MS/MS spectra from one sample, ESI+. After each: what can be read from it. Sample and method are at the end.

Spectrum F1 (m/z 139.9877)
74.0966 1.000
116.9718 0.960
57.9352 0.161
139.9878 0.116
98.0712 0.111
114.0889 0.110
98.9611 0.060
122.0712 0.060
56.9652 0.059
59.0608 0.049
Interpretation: Reads as inorganic or metal-containing ion. This scan alone may not settle the call. Confidence 0.78. Retention time: 9.0 min.

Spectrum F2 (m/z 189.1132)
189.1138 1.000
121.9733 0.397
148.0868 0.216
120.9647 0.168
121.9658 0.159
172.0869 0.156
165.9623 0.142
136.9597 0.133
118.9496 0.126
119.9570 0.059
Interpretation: Reads as inorganic or metal-containing ion. Confidence 0.80. Retention time: 9.0 min.

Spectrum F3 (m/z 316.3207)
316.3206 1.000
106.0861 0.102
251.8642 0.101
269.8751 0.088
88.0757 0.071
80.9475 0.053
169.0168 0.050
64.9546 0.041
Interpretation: Best ion formula, uncertain: C19H42NO2+. Retention time: 9.0 min.

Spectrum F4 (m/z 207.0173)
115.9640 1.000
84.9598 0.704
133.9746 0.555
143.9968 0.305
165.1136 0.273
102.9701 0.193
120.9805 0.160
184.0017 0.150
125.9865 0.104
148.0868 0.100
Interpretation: Reads as inorganic or metal-containing ion. Confidence 0.80. Retention time: 9.0 min.

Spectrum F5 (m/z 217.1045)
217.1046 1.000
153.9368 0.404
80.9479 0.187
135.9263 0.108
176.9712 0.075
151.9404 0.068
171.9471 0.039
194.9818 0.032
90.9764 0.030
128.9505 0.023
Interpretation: Reads as inorganic or metal-containing ion. Confidence 0.80. Retention time: 9.0 min.

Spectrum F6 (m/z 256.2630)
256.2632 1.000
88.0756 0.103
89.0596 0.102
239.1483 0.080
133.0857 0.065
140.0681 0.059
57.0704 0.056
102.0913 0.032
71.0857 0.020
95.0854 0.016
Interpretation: [M+H]+ of C16H33NO; probably Palmitamide, CCCCCCCCCCCCCCCC(N)=O or a near isomer. Retention time: 9.0 min.

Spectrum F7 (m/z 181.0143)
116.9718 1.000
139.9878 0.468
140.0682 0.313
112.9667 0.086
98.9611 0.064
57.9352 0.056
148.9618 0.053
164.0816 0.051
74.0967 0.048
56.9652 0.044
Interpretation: Reads as inorganic or metal-containing ion. Confidence 0.80. Retention time: 9.0 min.

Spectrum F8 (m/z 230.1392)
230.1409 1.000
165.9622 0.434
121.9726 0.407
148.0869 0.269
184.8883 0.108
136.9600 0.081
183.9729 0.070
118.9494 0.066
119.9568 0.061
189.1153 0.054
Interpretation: Best ion formula, uncertain: C12H16N5+. This scan alone may not settle the call. Retention time: 9.0 min.

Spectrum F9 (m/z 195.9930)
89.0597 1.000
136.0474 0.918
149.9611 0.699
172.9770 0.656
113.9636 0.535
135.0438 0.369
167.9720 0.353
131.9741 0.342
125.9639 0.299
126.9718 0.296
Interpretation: Reads as inorganic or metal-containing ion. Confidence 0.80. Retention time: 9.1 min.

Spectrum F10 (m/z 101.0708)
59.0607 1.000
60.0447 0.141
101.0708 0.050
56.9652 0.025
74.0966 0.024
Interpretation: Ion C4H9N2O+, likely [M+H]+ of C4H8N2O; structure open. Class: Carboxylic acids and derivatives. Confidence 0.82. Retention time: 9.1 min.
Peak assignments: 101.0708 C4H9N2O+ (precursor); 60.0447 C2H6NO+ (loss of C2H3N); 59.0607 C2H7N2+ (loss of C2H2O)
Possible structures for C4H8N2O [M+H]+ (probability): N-(1-aminoethylidene)acetamide, CC(=O)N=C(C)N, p=17%; N-(methyliminomethyl)acetamide, CN=CNC(C)=O, p=5%; none of these, p=78%

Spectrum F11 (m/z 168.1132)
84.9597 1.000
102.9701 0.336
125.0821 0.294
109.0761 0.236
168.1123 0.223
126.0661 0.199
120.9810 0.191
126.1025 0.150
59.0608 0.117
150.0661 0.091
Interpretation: Ion formula C8H14N3O+; adduct and structure open. This ion alone may not settle the call. Some main peaks are unassigned, so the spectrum may be mixed. Retention time: 9.1 min.

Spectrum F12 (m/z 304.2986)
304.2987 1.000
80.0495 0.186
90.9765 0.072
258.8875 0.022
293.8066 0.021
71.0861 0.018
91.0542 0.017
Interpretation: [M]+ of C21H38N; probably Cetylpyridinium, CCCCCCCCCCCCCCCC[n+]1ccccc1 or a near isomer. Class: Pyridines and derivatives. Confidence 0.78. Retention time: 9.1 min.
Peak assignments: 304.2987 C21H38N+ (precursor); 91.0542 C7H7+; 80.0495 C5H6N+; 71.0861 C5H11+
Possible structures for C21H38N [M]+ (probability): Cetylpyridinium, CCCCCCCCCCCCCCCC[n+]1ccccc1, p=78%; none of these, p=22%

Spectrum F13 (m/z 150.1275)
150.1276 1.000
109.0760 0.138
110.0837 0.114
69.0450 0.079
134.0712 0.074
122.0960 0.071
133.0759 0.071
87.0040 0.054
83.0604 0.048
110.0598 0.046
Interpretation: Ion formula C10H16N+; adduct and structure open. This scan alone may not settle the call. Retention time: 9.1 min.

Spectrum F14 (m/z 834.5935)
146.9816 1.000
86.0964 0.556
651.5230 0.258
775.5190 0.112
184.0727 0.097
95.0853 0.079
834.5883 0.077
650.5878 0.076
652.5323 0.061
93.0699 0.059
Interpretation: Ion C46H86NNaO8P+, likely [M+Na]+ of C46H86NO8P; structure open. Class: Glycerophospholipids. Confidence 0.83. Retention time: 9.1 min.
Peak assignments: 834.5883 C46H86NNaO8P+ (precursor); 650.5878 C44H76NO2+; 146.9816 C2H5NaO4P+; 95.0853 C7H11+; 93.0699 C7H9+; 86.0964 C5H12N+

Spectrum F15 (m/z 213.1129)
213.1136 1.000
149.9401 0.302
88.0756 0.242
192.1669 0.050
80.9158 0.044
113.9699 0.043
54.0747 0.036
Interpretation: Reads as inorganic or metal-containing ion. This scan alone may not settle the call. Confidence 0.78. Retention time: 9.1 min.

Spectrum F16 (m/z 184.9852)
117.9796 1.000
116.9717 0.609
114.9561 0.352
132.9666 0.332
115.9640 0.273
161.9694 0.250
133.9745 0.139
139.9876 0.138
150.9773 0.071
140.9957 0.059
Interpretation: Reads as inorganic or metal-containing ion. Confidence 0.80. Retention time: 9.2 min.

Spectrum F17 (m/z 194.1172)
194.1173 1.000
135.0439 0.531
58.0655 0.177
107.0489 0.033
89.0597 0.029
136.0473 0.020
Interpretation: Ion C11H16NO2+, likely [M]+ of C11H16NO2; structure open. Confidence 0.88. Retention time: 9.2 min.
Peak assignments: 194.1173 C11H16NO2+ (precursor); 135.0439 C8H7O2+ (loss of C3H9N); 107.0489 C7H7O+ (loss of C4H9NO); 58.0655 C3H8N+
Possible structures for C11H16NO2 [M]+ (probability): (4-carboxyphenyl)methyl-trimethylazanium, C[N+](C)(C)Cc1ccc(C(=O)O)cc1, p=56%; (3-carboxyphenyl)methyl-trimethylazanium, C[N+](C)(C)Cc1cccc(C(=O)O)c1, p=6%; none of these, p=38%

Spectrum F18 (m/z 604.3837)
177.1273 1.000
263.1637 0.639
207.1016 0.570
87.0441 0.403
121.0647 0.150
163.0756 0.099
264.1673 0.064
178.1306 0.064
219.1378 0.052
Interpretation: Likely Cc1cc(CCC(=O)OCCOCCOCCOC(=O)CCc2cc(C)c(O)c(C(C)(C)C)c2)cc(C(C)(C)C)c1O (C34H50O8, [M+NH4]+). Class: Benzene and substituted derivatives. Confidence 0.85. Retention time: 9.2 min.
Peak assignments: 263.1637 C16H23O3+ (piece *CCOC(=O)CCc1cc(C)c(O)c(C(C)(C)C)c1); 219.1378 C14H19O2+ (piece *C(=O)CCc1cc(C)c(O)c(C(C)(C)C)c1); 207.1016 C12H15O3+; 177.1273 C12H17O+ (piece *Cc1cc(C)c(O)c(C(C)(C)C)c1); 163.0756 C10H11O2+; 121.0647 C8H9O+; 87.0441 C4H7O2+
Possible structures for C34H50O8 [M+NH4]+ (probability): Cc1cc(CCC(=O)OCCOCCOCCOC(=O)CCc2cc(C)c(O)c(C(C)(C)C)c2)cc(C(C)(C)C)c1O, p=85%; none of these, p=15%

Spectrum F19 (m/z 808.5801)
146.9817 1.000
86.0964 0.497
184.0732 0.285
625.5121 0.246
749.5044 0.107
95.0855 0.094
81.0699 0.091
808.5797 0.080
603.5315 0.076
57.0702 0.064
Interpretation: Ion C44H84NNaO8P+, likely [M+Na]+ of C44H84NO8P; structure open. Class: Glycerophospholipids. Confidence 0.70. Retention time: 9.2 min.
Peak assignments: 808.5797 C44H84NNaO8P+ (precursor); 603.5315 C37H72NaO4+; 146.9817 C2H5NaO4P+; 95.0855 C7H11+; 86.0964 C5H12N+; 81.0699 C6H9+; 57.0702 C4H9+

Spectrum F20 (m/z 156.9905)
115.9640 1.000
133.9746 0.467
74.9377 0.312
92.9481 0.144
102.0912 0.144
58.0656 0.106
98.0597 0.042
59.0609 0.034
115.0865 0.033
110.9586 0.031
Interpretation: Reads as inorganic or metal-containing ion. Confidence 0.80. Retention time: 9.2 min.

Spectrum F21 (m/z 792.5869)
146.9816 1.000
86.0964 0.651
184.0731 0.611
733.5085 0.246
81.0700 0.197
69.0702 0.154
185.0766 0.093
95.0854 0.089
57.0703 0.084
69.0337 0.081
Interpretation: Ion formula C46H83NO7P+; adduct and structure open. Class: Glycerophospholipids. Confidence 0.91. Retention time: 9.2 min.
Peak assignments: 184.0731 C5H15NO4P+; 95.0854 C7H11+; 86.0964 C5H12N+; 81.0700 C6H9+; 69.0702 C5H9+; 69.0337 C4H5O+; 57.0703 C4H9+

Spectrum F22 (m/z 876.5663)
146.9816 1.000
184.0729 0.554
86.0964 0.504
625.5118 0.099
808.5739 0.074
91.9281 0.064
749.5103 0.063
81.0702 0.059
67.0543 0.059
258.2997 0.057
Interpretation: Unknown. Retention time: 9.2 min.

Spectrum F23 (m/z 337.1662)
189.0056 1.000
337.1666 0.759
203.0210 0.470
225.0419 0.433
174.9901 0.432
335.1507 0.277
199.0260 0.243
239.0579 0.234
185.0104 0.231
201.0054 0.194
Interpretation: Reads as metal adduct ion. Confidence 0.88. Retention time: 9.2 min.

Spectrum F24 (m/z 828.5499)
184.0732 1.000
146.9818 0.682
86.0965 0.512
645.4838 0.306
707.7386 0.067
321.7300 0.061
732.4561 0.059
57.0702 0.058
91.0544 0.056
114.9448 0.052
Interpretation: Best ion formula, uncertain: C46H80NNaO8P+. Class: Glycerophospholipids. Confidence 0.63. Retention time: 9.2 min.
Peak assignments: 732.4561 C39H68NNaO8P+ (loss of C7H12); 146.9818 C2H5NaO4P+; 91.0544 C7H7+; 86.0965 C5H12N+; 57.0702 C4H9+

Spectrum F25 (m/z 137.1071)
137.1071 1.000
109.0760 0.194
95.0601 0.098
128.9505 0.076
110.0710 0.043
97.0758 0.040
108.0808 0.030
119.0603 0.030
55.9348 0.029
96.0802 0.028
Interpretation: Best ion formula, uncertain: C8H13N2+. Confidence 0.54. Retention time: 9.2 min.
Peak assignments: 137.1071 C8H13N2+ (precursor); 109.0760 C6H9N2+ (loss of C2H4); 108.0808 C7H10N+ (loss of CH3N); 97.0758 C5H9N2+ (loss of C3H4); 96.0802 C6H10N+ (loss of C2H3N); 95.0601 C5H7N2+ (loss of C3H6)

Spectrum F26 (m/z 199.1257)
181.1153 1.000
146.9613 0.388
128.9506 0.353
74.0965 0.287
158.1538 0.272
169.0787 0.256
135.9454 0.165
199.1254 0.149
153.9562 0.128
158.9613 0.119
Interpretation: Mass differences fit H2O to 181.1153. Retention time: 9.3 min.

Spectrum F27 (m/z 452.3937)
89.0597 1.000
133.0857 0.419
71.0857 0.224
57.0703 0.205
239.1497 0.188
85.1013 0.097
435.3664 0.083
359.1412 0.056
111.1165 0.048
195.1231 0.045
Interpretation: [M+NH4]+ of C24H50O6; a weak lead is CCCCCCCCCCCCCCOCCOCCOCCOCCOCCO or something close to it. Class: Organooxygen compounds. Confidence 0.54. Retention time: 9.3 min.
Peak assignments: 435.3664 C24H51O6+ (loss of NH3); 239.1497 C10H23O6+; 195.1231 C8H19O5+; 111.1165 C8H15+; 85.1013 C6H13+; 71.0857 C5H11+; 57.0703 C4H9+
Possible structures for C24H50O6 [M+NH4]+ (probability): CCCCCCCCCCCCCCOCCOCCOCCOCCOCCO, p=54%; none of these, p=46%

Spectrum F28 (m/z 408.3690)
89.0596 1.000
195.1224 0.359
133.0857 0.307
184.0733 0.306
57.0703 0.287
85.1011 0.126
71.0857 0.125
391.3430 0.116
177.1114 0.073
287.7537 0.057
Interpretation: Mass differences fit NH3 to 391.3430. Retention time: 9.3 min.

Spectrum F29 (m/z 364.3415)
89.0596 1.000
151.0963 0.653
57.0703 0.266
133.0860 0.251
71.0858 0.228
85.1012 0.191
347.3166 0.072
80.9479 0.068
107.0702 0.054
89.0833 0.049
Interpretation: [M+NH4]+ of C20H42O4; a weak lead is 2-[2-(2-tetradecoxyethoxy)ethoxy]ethanol, CCCCCCCCCCCCCCOCCOCCOCCO or something close to it. Class: Organooxygen compounds. Confidence 0.59. Retention time: 9.3 min.
Peak assignments: 347.3166 C20H43O4+ (loss of NH3); 151.0963 C6H15O4+; 107.0702 C4H11O3+; 85.1012 C6H13+; 71.0858 C5H11+; 57.0703 C4H9+
Possible structures for C20H42O4 [M+NH4]+ (probability): 2-[2-(2-tetradecoxyethoxy)ethoxy]ethanol, CCCCCCCCCCCCCCOCCOCCOCCO, p=59%; none of these, p=41%

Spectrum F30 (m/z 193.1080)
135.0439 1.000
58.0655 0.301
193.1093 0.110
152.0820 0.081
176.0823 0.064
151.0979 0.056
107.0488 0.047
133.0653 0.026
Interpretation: Best ion formula, uncertain: C9H13N4O+. This ion alone may not settle the call. Retention time: 9.3 min.

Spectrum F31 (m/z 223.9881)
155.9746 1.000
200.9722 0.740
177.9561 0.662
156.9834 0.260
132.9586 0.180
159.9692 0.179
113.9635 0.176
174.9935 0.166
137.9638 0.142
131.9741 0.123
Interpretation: Reads as inorganic or metal-containing ion. Confidence 0.80. Retention time: 9.3 min.

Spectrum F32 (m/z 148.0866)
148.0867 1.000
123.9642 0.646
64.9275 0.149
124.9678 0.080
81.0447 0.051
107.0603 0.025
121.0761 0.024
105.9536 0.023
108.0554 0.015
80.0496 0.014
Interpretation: Best ion formula, uncertain: C8H10N3+. This scan alone may not settle the call. Retention time: 9.3 min.

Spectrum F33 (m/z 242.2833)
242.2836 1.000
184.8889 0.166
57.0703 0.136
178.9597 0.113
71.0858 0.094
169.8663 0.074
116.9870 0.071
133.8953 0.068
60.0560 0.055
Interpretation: Ion formula C16H36N+; adduct and structure open. Retention time: 9.4 min.

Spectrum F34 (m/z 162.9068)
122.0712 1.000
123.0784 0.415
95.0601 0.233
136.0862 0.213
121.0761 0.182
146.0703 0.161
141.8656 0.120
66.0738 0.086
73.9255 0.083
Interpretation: Unassigned. Retention time: 9.4 min.

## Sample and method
Source: Homo sapiens
Mass spectrometer: Q Exactive
Method: Luna 1.6 um C18 Polar
Material: serum (NIST SRM 1950)
Extract: 80% ethanol
Dose: dilution factor 5
Dataset: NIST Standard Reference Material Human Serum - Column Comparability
Tags: GNPS, NIST, Serum, Chromatography
